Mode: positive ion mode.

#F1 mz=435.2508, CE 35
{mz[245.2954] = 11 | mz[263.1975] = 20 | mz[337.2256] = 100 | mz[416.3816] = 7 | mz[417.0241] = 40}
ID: Ion formula probably C21H40O7P+. A better scan would help confirm this. Much of the strong signal is not assigned to this ion. Elutes at 2041 s.

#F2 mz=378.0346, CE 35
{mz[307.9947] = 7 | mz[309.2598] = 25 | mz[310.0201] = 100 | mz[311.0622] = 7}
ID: Likely inorganic or metal-containing ion. A better scan would help confirm this. Elutes at 2045 s.

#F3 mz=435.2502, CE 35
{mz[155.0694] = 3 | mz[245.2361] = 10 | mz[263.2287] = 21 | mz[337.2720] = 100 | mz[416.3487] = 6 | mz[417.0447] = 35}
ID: Ion formula probably C21H40O7P+. Elutes at 2046 s.
Fragment ions: 337.2720: C21H37O3+ loss of H3PO4

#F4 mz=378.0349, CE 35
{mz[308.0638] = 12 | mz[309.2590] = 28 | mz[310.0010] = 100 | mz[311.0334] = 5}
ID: Likely inorganic or metal-containing ion. A better scan would help confirm this. Elutes at 2044 s.

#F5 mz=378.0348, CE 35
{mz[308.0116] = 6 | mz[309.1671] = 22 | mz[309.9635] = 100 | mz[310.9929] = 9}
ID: Likely inorganic or metal-containing ion. A better scan would help confirm this. Elutes at 2047 s.

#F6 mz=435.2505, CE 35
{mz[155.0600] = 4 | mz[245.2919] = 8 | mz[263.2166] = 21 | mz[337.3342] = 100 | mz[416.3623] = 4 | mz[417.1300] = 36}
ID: Ion formula probably C21H40O7P+. A better scan would help confirm this. Much of the strong signal is not assigned to this ion. Elutes at 2044 s.

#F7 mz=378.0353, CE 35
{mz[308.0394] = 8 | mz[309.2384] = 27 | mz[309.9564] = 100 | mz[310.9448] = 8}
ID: Likely inorganic or metal-containing ion. Elutes at 2042 s.

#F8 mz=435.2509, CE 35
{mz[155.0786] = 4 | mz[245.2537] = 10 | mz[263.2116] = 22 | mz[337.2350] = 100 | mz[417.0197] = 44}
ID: Tentatively the lipid LPA 18:2 (C21H39O7P, [M+H]+). A better scan would help confirm this. Elutes at 2042 s.
Fragment ions: 337.2350: C20H33O4+ loss of CH7O3P

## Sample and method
Listed for the study as a whole: Jatropha curcas, blank sample
Acquired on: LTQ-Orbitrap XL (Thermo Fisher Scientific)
Sample: organism: Jatropha curcas; isolate: KDRI2022_SE15_JC0004; tissue: fruit; dev stage: stage 4
Title: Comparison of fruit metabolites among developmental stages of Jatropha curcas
